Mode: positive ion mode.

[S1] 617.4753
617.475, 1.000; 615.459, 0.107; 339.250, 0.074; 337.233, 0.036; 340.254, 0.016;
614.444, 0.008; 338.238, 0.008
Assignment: C36H66NaO6+; most likely C36H66O6 as [M+Na]+. No structure assigned. Observed at 5.8 min.

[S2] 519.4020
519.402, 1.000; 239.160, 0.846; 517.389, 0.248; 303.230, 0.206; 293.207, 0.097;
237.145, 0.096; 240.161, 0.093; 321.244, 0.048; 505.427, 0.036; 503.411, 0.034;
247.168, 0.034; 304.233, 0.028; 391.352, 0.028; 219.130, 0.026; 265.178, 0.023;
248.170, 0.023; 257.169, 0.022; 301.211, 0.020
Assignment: Best ion formula, uncertain: C32H55O5+. A better scan would help confirm this. Observed at 5.8 min.

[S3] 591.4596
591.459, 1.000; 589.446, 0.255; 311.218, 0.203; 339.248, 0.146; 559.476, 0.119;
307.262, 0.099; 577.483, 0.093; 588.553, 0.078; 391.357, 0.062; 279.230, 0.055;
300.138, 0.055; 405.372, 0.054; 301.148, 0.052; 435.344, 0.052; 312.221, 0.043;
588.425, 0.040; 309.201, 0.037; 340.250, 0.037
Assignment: Best ion formula, uncertain: C36H63O6+. A better scan would help confirm this. Observed at 5.8 min.

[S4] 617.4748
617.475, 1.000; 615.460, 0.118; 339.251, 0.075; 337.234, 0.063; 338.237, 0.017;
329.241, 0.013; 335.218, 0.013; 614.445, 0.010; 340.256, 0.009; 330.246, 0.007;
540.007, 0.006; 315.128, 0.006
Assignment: C36H66NaO6+; most likely C36H66O6 as [M+Na]+. No structure assigned. Estimated probability 0.84. Observed at 5.8 min.

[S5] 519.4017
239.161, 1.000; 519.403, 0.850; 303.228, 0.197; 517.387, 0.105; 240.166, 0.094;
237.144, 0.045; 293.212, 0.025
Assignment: Best ion formula, uncertain: C32H55O5+. A better scan would help confirm this. Much of the strong signal is not assigned to this ion. Observed at 5.8 min.

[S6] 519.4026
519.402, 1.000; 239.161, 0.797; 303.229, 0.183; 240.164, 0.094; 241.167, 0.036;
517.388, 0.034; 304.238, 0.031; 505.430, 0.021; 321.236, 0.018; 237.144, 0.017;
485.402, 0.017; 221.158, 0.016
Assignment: Best ion formula, uncertain: C32H55O5+. A better scan would help confirm this. Observed at 5.8 min.

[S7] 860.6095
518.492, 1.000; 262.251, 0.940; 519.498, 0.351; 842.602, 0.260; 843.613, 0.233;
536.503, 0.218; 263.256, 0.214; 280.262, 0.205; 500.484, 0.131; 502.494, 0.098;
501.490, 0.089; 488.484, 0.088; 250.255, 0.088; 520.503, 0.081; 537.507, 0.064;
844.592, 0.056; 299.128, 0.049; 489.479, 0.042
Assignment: A weak lead: Hex2Cer 34:2;O2, C46H85NO13, [M+H]+. Estimated probability 0.72. Observed at 5.8 min.
Peak assignments: 262.251: C18H32N+; 280.262: C18H34NO+; 299.128: C18H19O4+; 502.494: C34H64NO+; 518.492: C34H64NO2+; 536.503: C34H66NO3+

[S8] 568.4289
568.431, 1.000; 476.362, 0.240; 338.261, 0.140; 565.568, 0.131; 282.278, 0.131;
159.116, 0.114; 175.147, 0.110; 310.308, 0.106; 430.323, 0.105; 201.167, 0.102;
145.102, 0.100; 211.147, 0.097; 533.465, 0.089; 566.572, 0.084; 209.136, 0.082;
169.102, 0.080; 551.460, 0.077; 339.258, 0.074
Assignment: Small ions: 159.116 C12H15+. Formula: undetermined. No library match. Observed at 5.8 min.

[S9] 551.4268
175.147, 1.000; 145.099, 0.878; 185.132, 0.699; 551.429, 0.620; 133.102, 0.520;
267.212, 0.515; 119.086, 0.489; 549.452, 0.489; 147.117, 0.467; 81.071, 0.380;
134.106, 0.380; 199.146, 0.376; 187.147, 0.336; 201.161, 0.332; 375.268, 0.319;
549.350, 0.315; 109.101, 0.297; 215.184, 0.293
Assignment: Best ion formula, uncertain: C40H55O+. A better scan would help confirm this. Observed at 5.8 min.

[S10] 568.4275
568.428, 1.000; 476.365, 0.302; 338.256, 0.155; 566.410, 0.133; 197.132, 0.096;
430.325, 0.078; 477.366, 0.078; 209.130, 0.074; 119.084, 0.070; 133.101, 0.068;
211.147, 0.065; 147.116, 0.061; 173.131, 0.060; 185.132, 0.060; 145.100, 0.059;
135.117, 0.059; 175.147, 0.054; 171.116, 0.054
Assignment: Small ions: 173.131 C13H17+, 171.116 C13H15+, 147.116 C11H15+, 145.100 C11H13+, 135.117 C10H15+, 133.101 C10H13+. Formula: undetermined. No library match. Observed at 5.8 min.

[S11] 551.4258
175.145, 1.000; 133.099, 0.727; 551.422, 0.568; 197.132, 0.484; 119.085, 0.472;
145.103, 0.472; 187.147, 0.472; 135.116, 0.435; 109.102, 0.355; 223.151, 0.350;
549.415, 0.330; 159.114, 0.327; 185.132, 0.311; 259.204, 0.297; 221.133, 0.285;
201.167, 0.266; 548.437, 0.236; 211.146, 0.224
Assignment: Best ion formula, uncertain: C40H55O+. A better scan would help confirm this. Observed at 5.8 min.

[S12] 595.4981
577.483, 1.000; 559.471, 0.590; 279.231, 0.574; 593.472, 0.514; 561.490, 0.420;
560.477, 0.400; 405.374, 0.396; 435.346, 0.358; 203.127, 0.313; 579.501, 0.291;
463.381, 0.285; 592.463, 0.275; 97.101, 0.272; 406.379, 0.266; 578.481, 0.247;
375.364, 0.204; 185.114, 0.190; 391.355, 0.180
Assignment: Small ions: 97.101 C7H13+. Formula: undetermined. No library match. Observed at 5.8 min.

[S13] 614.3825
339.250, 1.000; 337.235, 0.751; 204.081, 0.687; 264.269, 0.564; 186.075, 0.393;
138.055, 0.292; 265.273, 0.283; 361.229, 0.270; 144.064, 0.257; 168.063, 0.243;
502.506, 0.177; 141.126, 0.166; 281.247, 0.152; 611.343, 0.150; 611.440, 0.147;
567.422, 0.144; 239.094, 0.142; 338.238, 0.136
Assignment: Small ions: 138.055 C7H8NO2+. Formula: undetermined. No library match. Observed at 5.8 min.

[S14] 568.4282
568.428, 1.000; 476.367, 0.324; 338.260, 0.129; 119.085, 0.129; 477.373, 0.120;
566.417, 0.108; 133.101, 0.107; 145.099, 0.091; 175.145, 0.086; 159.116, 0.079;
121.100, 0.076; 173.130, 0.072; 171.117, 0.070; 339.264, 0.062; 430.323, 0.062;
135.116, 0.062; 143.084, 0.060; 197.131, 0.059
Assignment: Small ions: 171.117 C13H15+, 159.116 C12H15+, 135.116 C10H15+, 133.101 C10H13+, 121.100 C9H13+, 119.085 C9H11+. Formula: undetermined. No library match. Observed at 5.8 min.

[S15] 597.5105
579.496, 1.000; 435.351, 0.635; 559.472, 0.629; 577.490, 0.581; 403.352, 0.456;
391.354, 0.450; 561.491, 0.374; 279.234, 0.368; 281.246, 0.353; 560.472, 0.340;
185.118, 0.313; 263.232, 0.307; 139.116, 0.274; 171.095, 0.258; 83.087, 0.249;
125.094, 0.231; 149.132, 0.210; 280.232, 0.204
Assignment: Best ion formula, uncertain: C36H69O6+. A better scan would help confirm this. Observed at 5.8 min.

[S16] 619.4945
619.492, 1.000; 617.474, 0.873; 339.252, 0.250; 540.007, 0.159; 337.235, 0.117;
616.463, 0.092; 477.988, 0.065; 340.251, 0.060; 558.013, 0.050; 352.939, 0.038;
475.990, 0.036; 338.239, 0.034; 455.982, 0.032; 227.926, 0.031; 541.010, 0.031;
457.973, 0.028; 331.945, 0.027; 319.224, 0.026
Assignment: Candidate ion formulas, none certain: C38H67O6+ 0.12. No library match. Observed at 5.9 min.

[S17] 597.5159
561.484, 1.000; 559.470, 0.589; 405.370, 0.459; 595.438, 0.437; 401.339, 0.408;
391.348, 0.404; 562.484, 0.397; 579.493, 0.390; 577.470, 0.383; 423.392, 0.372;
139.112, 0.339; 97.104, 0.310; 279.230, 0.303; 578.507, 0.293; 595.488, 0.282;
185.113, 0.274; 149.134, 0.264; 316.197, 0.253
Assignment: Small ions: 139.112 C9H15O+. Formula: undetermined. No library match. Observed at 5.9 min.

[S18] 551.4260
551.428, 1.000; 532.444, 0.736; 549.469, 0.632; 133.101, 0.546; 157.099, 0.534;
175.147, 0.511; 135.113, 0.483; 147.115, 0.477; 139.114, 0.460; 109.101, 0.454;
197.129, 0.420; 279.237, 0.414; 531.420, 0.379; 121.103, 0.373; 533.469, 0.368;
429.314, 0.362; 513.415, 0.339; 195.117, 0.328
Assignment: Best ion formula, uncertain: C40H55O+. A better scan would help confirm this. Observed at 5.9 min.

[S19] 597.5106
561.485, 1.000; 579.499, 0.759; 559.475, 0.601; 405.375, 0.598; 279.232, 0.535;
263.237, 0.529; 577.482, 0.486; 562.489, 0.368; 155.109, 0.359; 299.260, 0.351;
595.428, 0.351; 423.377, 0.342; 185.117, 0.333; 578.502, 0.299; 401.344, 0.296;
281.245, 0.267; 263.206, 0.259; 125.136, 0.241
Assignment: Best ion formula, uncertain: C36H69O6+. A better scan would help confirm this. Observed at 5.9 min.

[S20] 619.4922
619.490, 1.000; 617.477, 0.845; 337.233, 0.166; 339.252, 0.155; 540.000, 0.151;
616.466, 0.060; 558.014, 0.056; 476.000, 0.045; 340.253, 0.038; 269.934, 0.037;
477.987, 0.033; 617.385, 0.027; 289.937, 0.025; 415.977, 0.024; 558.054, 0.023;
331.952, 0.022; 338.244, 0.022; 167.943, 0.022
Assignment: Best ion formula, uncertain: C38H67O6+. A better scan would help confirm this. Observed at 5.9 min.

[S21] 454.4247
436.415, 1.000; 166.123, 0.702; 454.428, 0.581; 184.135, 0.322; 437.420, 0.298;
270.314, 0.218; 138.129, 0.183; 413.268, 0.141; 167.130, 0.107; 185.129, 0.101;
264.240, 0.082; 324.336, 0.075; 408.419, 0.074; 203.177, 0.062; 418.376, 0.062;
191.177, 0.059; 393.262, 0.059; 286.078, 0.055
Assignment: Losses from the precursor: H2O to 436.415. Small ions: 166.123 C10H16NO+. Formula: undetermined. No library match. Observed at 5.9 min.

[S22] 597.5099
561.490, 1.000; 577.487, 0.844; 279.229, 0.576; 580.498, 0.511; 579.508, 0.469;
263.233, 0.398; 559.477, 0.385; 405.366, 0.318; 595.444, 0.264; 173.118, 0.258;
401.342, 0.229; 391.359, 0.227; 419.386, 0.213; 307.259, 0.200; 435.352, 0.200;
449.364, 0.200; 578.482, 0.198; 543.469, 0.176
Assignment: Best ion formula, uncertain: C36H69O6+. A better scan would help confirm this. Observed at 5.9 min.

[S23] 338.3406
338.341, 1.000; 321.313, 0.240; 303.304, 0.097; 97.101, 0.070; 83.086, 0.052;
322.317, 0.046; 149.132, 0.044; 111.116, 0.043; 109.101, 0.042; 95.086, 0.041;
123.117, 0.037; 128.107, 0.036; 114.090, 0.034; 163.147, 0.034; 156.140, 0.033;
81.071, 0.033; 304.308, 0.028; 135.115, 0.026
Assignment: A weak lead: FA 22:1 amide, C22H43NO, [M+H]+. Estimated probability 0.51. Observed at 5.9 min.
Peak assignments: 81.071: C6H9+; 83.086: C6H11+; 95.086: C7H11+; 97.101: C7H13+; 109.101: C8H13+; 111.116: C8H15+; 114.090: C6H12NO+; 123.117: C9H15+; 128.107: C7H14NO+; 149.132: C11H17+; 163.147: C12H19+; 303.304: C22H39+ (H2O + NH3 lost); 321.313: C22H41O+ (NH3 lost); 338.341: precursor

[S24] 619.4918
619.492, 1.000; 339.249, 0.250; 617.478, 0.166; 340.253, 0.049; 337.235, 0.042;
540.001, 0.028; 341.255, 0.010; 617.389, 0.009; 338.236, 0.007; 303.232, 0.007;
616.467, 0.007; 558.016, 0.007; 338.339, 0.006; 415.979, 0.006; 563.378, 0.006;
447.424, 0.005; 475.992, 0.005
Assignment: Best ion formula, uncertain: C38H67O6+. A better scan would help confirm this. Estimated probability 0.78. Observed at 5.9 min.
Peak assignments: 337.235: C20H33O4+; 339.249: C20H35O4+; 619.492: precursor
Candidates for C38H66O6 [M+H]+, with the chance of each: (5-hexadecanoyloxy-4-oxopyran-2-yl)methyl hexadecanoate, CCCCCCCCCCCCCCCC(=O)OCc1cc(=O)c(OC(=O)CCCCCCCCCCCCCCC)co1, p=9%; CCCCCCCCCCCCCCCOC(=O)c1coc(COC(=O)CCCCCCCCCCCCCCC)cc1=O, p=3%; none of these, p=88%

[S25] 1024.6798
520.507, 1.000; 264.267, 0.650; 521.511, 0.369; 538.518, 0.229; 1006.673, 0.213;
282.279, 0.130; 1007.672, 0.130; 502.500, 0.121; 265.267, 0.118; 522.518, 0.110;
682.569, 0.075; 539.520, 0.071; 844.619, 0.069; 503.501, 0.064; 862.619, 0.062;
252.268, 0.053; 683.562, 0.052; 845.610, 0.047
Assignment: The ion is C52H98NO18+. Much of the strong signal is not assigned to this ion. Observed at 5.9 min.

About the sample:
Source: Homo sapiens
Instrument: maXis
Study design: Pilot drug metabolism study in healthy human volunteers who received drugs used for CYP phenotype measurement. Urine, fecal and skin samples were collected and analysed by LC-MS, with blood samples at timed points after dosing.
Dataset: DrugMetabolism
MassIVE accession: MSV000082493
